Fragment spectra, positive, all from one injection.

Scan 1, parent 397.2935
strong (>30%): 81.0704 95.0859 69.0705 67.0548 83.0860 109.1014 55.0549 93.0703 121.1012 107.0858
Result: Fragments with one fitting formula: 109.1014 C8H13+, 107.0858 C8H11+, 95.0859 C7H11+, 93.0703 C7H9+, 83.0860 C6H11+, 81.0704 C6H9+, 69.0705 C5H9+, 67.0548 C5H7+. Retention time: 386 s.

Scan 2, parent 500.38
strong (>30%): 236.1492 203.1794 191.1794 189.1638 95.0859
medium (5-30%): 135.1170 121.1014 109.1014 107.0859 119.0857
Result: Ion formula probably C32H51O4+. The selected precursor is its M+1 isotope peak. Retention time: 389 s.

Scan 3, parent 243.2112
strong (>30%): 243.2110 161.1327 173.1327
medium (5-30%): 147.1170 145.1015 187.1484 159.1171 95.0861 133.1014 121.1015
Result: Fragments with one fitting formula: 173.1327 C13H17+, 161.1327 C12H17+, 159.1171 C12H15+, 145.1015 C11H13+, 95.0861 C7H11+. Retention time: 393 s.

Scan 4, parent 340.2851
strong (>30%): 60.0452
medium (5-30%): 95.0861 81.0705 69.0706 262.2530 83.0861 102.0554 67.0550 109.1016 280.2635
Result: Fragments with one fitting formula: 109.1016 C8H13+, 102.0554 C4H8NO2+, 95.0861 C7H11+, 83.0861 C6H11+, 81.0705 C6H9+. Retention time: 393 s.

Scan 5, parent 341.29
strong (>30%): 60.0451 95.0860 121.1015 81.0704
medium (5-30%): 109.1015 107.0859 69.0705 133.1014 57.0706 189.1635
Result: Fragments with one fitting formula: 109.1015 C8H13+, 107.0859 C8H11+, 95.0860 C7H11+, 81.0704 C6H9+, 69.0705 C5H9+. Retention time: 393 s.

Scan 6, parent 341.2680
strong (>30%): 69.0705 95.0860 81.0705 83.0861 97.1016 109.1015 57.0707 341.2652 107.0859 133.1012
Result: Fragments with one fitting formula: 109.1015 C8H13+, 107.0859 C8H11+, 97.1016 C7H13+, 95.0860 C7H11+, 83.0861 C6H11+, 81.0705 C6H9+, 69.0705 C5H9+. Retention time: 395 s.

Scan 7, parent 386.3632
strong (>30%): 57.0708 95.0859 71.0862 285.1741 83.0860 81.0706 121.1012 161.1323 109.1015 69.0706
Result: Fragments with one fitting formula: 161.1323 C12H17+, 109.1015 C8H13+, 95.0859 C7H11+, 83.0860 C6H11+, 81.0706 C6H9+, 71.0862 C5H11+. Retention time: 398 s.

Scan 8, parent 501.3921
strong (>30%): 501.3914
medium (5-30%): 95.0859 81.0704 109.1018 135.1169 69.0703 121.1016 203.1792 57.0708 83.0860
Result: Fragments with one fitting formula: 109.1018 C8H13+, 95.0859 C7H11+, 83.0860 C6H11+, 81.0704 C6H9+, 69.0703 C5H9+. Retention time: 399 s.

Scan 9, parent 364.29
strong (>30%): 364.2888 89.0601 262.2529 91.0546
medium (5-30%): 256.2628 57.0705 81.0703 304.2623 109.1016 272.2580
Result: Fragments with one fitting formula: 109.1016 C8H13+, 91.0546 C7H7+, 89.0601 C4H9O2+, 81.0703 C6H9+, 57.0705 C4H9+. Commonly read as 91.0546 (benzyl or tropylium), 89.0601 (polyethylene glycol unit), though other structures fit. Retention time: 399 s.

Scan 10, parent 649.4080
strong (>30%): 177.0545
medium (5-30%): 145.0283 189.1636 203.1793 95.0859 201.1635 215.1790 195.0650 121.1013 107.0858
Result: Fragments with one fitting formula: 107.0858 C8H11+, 95.0859 C7H11+. Retention time: 403 s.

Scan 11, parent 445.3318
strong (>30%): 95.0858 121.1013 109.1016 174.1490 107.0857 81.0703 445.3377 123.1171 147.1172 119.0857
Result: Fragments with one fitting formula: 174.1490 C9H20NO2+, 119.0857 C9H11+, 109.1016 C8H13+, 107.0857 C8H11+, 95.0858 C7H11+, 81.0703 C6H9+. Retention time: 413 s.

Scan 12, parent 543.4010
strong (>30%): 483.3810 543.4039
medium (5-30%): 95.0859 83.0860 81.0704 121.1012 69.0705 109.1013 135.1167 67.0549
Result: Fragments with one fitting formula: 109.1013 C8H13+, 95.0859 C7H11+, 83.0860 C6H11+, 81.0704 C6H9+, 69.0705 C5H9+, 67.0549 C5H7+. Retention time: 427 s.

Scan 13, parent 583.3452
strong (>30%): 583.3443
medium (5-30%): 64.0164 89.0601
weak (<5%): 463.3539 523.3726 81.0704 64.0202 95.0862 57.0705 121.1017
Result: Fragments with one fitting formula: 95.0862 C7H11+, 89.0601 C4H9O2+, 81.0704 C6H9+, 57.0705 C4H9+. Commonly read as 89.0601 (polyethylene glycol unit), though other structures fit. Retention time: 428 s.

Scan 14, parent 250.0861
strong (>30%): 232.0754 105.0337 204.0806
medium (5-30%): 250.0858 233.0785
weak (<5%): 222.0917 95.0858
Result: Unassigned. Retention time: 429 s.

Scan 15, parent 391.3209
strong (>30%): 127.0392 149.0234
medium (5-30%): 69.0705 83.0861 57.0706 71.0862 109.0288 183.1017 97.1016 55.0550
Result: Fragments with one fitting formula: 127.0392 C6H7O3+, 109.0288 C6H5O2+, 97.1016 C7H13+, 83.0861 C6H11+, 71.0862 C5H11+, 69.0705 C5H9+. Retention time: 430 s.

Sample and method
Sample origin: Euphorbiaceae
MS platform: Q-Exactive Plus
Preparation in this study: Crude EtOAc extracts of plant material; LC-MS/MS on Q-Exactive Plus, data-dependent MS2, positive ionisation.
Method: Q-Exactive Plus, ddMS2, positive mode
Material: plant crude extract
Extract: ethyl acetate
Setting: New Caledonia
Title: New Caledonian Euphorbiaceae part2
